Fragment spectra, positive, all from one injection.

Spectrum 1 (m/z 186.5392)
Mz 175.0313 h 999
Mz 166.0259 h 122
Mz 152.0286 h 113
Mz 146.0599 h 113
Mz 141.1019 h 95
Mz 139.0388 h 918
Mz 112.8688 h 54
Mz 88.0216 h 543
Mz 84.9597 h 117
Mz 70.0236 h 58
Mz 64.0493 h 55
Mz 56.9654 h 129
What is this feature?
Not annotated. Observed at 64 s.

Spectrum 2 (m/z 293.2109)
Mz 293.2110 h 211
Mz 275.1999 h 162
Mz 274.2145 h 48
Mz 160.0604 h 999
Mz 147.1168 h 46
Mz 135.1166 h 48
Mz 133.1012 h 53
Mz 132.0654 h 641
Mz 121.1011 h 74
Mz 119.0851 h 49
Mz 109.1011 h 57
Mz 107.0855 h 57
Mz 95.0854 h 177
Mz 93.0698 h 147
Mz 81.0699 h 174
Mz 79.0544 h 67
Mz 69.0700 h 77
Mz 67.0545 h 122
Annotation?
Ion formula C18H29O3+; adduct and structure open. Another ion of the same compound would help confirm this. Some main peaks are unassigned, so the spectrum may be mixed. Observed at 255 s.

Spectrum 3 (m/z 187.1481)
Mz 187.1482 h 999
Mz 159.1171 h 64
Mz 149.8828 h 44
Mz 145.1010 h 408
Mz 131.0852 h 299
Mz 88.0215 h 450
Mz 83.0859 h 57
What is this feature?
Ion formula C14H19+; adduct and structure open. Observed at 307 s.
Fragment ions: 83.0859: C6H11+ | 131.0852: C10H11+ | 145.1010: C11H13+ | 159.1171: C12H15+ | 187.1482: precursor

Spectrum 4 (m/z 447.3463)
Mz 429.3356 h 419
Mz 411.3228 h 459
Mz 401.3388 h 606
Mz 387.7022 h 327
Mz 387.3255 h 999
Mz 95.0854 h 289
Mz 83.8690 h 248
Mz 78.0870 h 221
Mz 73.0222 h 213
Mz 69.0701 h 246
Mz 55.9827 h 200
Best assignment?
Ion formula C28H47O4+; adduct and structure open. Observed at 424 s.

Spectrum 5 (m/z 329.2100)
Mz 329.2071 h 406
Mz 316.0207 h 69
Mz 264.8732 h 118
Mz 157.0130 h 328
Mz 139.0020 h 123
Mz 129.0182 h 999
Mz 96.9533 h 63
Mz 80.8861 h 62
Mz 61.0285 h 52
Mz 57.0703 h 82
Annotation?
Fragments with one fitting formula: 129.0182 C5H5O4+, 61.0285 C2H5O2+, 57.0703 C4H9+. Observed at 439 s.

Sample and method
Species: Homo sapiens
Instrument: Q Exactive
Sample metadata: method: C18 positive mode Q Exactive; extract: methanol-water (4:1); material: blood plasma; clinical group: sleep deprivation; sampling clock time: 23:15; time: Visit1
Study: ONR Primary - Human-Plasma
Keywords: GNPS, metabolomics, sleep, humans
